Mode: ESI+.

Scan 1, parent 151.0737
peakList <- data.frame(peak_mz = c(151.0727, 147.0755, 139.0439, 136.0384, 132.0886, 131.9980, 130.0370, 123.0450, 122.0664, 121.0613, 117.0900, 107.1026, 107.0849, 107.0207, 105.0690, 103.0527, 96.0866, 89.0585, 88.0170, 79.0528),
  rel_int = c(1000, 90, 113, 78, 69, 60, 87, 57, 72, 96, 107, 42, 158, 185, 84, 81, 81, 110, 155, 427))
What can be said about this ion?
Precursor loses CH2O2 to 105.0690. Fragments with one fitting formula: 107.0849 C8H11+, 105.0690 C8H9+, 89.0585 C4H9O2+. Retention 14.1 min.

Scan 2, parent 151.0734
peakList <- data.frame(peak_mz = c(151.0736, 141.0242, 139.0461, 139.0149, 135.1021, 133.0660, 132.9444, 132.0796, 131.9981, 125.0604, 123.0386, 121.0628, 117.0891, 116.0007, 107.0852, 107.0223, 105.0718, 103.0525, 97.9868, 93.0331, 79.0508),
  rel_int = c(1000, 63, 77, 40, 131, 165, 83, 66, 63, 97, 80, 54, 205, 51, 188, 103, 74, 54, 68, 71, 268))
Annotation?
Precursor loses CH2O to 121.0628. Fragments with one fitting formula: 107.0852 C8H11+, 93.0331 C6H5O+. Retention 14.2 min.

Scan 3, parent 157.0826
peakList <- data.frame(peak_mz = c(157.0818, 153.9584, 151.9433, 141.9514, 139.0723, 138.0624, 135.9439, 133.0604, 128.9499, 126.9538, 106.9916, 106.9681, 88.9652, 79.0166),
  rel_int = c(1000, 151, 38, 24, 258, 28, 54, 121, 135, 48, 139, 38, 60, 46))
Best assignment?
Precursor loses H2O to 139.0723. Retention 14.2 min.

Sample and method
Species named by the depositors: Sediment community
Instrument: maXis
Study design: Standards and controls accompanying a study of the metabolome of Belizean sediment. The runs include pure compound standards, a resin blank and sediment extracts made with different solvents.
Sample metadata: material: sediment extract; extract: ethyl acetate; method: maXis
Dataset: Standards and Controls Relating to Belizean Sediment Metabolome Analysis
